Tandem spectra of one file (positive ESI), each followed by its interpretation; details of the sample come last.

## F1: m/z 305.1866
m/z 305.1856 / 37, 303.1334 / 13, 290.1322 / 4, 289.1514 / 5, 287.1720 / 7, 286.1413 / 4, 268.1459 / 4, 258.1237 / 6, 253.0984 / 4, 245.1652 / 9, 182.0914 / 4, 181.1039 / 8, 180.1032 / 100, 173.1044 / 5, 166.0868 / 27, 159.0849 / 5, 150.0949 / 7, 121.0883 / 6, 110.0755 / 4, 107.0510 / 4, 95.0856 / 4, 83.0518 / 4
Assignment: Best ion formula, uncertain: C17H25N2O3+. Observed at 2.4 min.
Fragment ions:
  m/z 166.0868 C9H12NO2+
  m/z 180.1032 C10H14NO2+
  m/z 245.1652 C15H21N2O+
  m/z 305.1856 C17H25N2O3+ (precursor)

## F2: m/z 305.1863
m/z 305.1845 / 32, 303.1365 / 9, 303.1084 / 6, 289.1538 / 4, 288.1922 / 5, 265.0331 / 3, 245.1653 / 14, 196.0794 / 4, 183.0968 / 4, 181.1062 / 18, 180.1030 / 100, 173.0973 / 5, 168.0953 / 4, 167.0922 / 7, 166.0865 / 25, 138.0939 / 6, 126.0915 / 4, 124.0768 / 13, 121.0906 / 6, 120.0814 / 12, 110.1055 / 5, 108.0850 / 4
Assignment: Neutral losses: C2H4O2 to 245.1653. Low-mass fragments fit 120.0814 C8H10N+. Ranked ion formulas (unconfirmed): C17H25N2O3+, score 0.48. Observed at 2.5 min.

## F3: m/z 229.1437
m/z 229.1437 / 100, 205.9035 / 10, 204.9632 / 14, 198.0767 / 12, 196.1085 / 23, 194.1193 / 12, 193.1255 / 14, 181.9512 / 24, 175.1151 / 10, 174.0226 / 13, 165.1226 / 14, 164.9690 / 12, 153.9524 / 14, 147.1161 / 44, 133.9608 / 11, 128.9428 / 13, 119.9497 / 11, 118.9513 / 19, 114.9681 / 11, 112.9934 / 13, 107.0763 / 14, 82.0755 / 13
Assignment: Best ion formula, uncertain: C12H21O4+. Much of the strong signal is not assigned to this ion. Observed at 2.5 min.

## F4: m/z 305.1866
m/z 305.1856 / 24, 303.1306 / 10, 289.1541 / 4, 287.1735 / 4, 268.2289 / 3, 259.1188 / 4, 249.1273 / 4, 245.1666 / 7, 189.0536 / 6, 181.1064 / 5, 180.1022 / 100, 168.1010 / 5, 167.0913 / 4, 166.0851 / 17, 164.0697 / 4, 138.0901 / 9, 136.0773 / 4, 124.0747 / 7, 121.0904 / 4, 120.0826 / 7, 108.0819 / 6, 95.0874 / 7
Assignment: Ranked ion formulas (unconfirmed): C17H25N2O3+, score 0.36. Observed at 2.5 min.

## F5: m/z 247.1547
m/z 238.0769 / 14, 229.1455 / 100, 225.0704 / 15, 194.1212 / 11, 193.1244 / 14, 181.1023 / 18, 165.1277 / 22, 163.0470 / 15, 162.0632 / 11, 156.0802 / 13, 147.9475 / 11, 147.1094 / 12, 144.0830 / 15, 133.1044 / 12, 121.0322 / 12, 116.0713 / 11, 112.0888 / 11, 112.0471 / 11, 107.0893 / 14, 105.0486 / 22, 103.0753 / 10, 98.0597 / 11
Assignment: Composition C12H23O5+; not identified further. A better scan would help confirm this. Much of the strong signal is not assigned to this ion. Observed at 2.5 min.

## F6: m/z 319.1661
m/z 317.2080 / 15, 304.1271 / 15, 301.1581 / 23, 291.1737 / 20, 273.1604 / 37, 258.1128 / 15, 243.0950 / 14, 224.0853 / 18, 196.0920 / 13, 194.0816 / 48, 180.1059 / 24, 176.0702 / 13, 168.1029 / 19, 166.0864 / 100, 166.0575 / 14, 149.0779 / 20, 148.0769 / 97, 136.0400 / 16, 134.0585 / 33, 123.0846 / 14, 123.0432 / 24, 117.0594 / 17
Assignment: Best ion formula, uncertain: C17H23N2O4+. Observed at 2.5 min.
Fragment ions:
  m/z 136.0400 C7H6NO2+
  m/z 148.0769 C9H10NO+
  m/z 166.0864 C9H12NO2+
  m/z 168.1029 C9H14NO2+
  m/z 194.0816 C10H12NO3+
  m/z 258.1128 C15H16NO3+
  m/z 273.1604 C16H21N2O2+
Ranked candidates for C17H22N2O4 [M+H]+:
  CCc1c(Cc2[nH]c(C(=O)O)c(C)c2CC)[nH]c(C(=O)O)c1C 0.21
  something else 0.79

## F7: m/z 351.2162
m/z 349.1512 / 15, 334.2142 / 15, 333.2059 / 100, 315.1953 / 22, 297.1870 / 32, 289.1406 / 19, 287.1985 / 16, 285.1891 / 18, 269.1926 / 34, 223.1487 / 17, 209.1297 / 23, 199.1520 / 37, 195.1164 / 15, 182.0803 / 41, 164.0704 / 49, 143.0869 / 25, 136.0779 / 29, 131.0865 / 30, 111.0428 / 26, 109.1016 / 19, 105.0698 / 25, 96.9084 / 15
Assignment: Best ion formula, uncertain: C20H31O5+. Observed at 2.5 min.

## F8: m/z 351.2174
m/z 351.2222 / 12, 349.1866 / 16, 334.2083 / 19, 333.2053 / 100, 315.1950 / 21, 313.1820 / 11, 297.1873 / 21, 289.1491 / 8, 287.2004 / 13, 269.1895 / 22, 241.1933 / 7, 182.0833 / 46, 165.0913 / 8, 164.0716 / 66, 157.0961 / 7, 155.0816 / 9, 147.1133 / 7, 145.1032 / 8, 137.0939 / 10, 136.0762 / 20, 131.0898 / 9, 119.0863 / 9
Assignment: C20H31O5+; most likely C20H30O5 as [M+H]+. No structure assigned. Observed at 2.5 min.

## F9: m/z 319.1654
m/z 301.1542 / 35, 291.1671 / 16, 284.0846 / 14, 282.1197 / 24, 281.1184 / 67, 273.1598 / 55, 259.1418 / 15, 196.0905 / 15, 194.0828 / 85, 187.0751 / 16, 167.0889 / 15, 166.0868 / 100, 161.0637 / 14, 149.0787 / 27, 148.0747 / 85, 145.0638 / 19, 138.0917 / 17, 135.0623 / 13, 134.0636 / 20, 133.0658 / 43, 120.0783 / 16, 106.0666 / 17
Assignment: Composition C17H23N2O4+; not identified further. A better scan would help confirm this. Observed at 2.5 min.

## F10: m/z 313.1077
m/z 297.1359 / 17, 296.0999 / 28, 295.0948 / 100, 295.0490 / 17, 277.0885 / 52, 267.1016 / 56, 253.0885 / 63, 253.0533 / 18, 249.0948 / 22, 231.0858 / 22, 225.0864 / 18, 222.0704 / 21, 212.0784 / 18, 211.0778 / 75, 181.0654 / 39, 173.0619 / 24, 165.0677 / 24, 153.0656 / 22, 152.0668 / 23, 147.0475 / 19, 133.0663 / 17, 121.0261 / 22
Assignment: Composition C18H17O5+; not identified further. Much of the strong signal is not assigned to this ion. Observed at 2.5 min.

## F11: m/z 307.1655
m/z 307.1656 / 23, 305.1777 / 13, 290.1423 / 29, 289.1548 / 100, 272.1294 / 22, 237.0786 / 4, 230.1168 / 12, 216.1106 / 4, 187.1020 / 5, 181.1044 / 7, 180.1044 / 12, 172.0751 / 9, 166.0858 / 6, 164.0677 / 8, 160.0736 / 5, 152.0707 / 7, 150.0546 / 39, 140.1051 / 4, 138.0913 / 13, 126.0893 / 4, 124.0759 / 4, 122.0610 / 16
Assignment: Best ion formula, uncertain: C16H23N2O4+. This spectrum alone may not be enough to confirm it. Observed at 2.5 min.

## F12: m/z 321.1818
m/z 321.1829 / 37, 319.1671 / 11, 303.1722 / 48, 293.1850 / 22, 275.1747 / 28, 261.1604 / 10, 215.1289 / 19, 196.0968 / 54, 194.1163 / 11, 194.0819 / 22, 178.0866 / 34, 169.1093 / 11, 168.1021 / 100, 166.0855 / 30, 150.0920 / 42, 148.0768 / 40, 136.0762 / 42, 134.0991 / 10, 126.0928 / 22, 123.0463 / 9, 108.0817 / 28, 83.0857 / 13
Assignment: C17H25N2O4+; most likely C17H24N2O4 as [M+H]+. No structure assigned. Observed at 2.5 min.
Fragment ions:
  m/z 83.0857 C6H11+
  m/z 108.0817 C7H10N+
  m/z 126.0928 C7H12NO+
  m/z 136.0762 C8H10NO+
  m/z 148.0768 C9H10NO+
  m/z 150.0920 C9H12NO+
  m/z 168.1021 C9H14NO2+
  m/z 178.0866 C10H12NO2+
  m/z 194.0819 C10H12NO3+
  m/z 196.0968 C10H14NO3+
  m/z 215.1289 C11H19O4+
  m/z 261.1604 C15H21N2O2+
  m/z 303.1722 C17H23N2O3+
  m/z 321.1829 C17H25N2O4+ (precursor)

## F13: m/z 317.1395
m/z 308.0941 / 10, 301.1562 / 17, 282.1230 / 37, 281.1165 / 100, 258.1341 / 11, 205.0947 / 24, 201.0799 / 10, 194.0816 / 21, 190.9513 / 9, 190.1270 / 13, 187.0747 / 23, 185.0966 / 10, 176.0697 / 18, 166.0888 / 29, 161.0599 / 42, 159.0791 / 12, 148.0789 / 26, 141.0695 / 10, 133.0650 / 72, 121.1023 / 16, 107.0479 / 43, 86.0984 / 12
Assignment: Low-mass fragments fit 133.0650 C9H9O+. Observed at 2.5 min.

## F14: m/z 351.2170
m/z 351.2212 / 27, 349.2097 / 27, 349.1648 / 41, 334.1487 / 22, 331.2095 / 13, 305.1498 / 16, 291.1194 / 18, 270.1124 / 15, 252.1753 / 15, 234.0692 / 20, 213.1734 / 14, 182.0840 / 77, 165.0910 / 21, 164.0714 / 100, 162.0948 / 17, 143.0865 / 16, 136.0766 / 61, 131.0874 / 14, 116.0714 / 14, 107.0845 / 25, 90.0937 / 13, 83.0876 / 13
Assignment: Best ion formula, uncertain: C20H31O5+. Much of the strong signal is not assigned to this ion. Observed at 2.6 min.

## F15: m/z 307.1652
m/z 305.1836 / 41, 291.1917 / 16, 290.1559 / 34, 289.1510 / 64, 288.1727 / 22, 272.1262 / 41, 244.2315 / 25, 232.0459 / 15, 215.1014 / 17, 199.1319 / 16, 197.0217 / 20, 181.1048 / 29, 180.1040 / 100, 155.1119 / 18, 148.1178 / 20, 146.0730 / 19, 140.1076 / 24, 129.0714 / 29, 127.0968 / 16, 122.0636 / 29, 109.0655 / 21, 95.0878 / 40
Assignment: Best ion formula, uncertain: C16H23N2O4+. This spectrum alone may not be enough to confirm it. Much of the strong signal is not assigned to this ion. Observed at 2.6 min.

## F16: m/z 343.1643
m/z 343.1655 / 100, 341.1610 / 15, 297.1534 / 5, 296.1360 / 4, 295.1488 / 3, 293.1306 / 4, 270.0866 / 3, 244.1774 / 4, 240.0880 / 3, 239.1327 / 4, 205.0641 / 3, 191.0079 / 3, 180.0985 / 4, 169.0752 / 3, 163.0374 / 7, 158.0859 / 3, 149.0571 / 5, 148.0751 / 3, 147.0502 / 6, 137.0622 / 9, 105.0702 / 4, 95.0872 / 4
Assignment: Best ion formula, uncertain: C17H24N2NaO4+. This ion alone may not settle the call. Observed at 2.6 min.

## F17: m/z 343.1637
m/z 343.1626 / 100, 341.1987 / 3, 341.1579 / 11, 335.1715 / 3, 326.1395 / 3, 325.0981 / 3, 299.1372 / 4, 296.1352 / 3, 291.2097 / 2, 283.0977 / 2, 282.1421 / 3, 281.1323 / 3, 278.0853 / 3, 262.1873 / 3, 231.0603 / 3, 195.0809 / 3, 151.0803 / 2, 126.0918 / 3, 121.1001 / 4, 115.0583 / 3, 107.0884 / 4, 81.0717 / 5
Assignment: Composition C17H24N2NaO4+; not identified further. This ion alone may not settle the call. Observed at 2.6 min.

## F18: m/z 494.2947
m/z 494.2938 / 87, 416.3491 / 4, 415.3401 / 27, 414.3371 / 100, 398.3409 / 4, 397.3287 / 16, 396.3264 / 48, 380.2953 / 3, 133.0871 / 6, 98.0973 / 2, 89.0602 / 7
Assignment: C27H44NO5S+; most likely C27H43NO5S as [M+H]+. No structure assigned. Observed at 2.7 min.
Fragment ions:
  m/z 414.3371 C27H44NO2+
  m/z 494.2938 C27H44NO5S+ (precursor)

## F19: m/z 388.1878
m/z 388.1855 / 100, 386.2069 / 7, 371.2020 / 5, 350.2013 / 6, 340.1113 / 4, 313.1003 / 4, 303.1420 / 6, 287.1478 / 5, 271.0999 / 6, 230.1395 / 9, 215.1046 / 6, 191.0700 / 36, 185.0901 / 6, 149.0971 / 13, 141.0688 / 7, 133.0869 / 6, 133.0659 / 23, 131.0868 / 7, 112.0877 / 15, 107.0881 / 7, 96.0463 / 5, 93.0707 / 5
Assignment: Low-mass fragments fit 149.0971 C10H13O+, 133.0869 C6H13O3+, 112.0877 C5H10N3+, 93.0707 C7H9+. Observed at 2.7 min.

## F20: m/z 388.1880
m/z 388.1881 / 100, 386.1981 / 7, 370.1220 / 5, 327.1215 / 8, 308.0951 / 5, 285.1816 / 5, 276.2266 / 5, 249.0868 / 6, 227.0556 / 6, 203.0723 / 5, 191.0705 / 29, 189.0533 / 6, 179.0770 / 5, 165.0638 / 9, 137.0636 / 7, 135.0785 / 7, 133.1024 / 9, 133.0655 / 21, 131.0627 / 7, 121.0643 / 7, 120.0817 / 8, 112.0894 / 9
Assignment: Low-mass fragments fit 120.0817 C8H10N+. Observed at 2.7 min.

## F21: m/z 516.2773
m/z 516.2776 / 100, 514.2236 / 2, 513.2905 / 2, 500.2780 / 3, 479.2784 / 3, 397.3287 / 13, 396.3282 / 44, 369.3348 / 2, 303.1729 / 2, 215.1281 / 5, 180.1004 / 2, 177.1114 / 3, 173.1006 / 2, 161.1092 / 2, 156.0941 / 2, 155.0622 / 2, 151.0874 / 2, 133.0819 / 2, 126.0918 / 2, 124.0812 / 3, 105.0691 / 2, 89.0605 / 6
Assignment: Best ion formula, uncertain: C27H43NNaO5S+. This ion alone may not settle the call. Observed at 2.7 min.

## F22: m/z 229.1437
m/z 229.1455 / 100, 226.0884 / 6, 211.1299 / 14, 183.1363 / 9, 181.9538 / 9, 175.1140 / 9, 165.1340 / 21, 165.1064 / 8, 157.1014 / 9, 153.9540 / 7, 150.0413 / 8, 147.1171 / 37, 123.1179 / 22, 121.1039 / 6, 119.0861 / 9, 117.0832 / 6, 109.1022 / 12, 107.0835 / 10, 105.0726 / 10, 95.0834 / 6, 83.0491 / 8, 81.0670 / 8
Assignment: Composition C12H21O4+; not identified further. Observed at 2.7 min.

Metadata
Sample origin: Homo sapiens
Mass spectrometer: maXis
Study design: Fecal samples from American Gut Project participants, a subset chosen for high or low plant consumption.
Preparation in this study: Fecal samples extracted with ethanol; C18 reversed-phase UPLC on a Bruker maXis Impact, positive-mode LC-MS/MS.
Sample: method: C18 RP-UPLC, Bruker maXis Impact, positive mode; extract: ethanol; material: feces
Dataset: AGP high/low plant consumption subset
MassIVE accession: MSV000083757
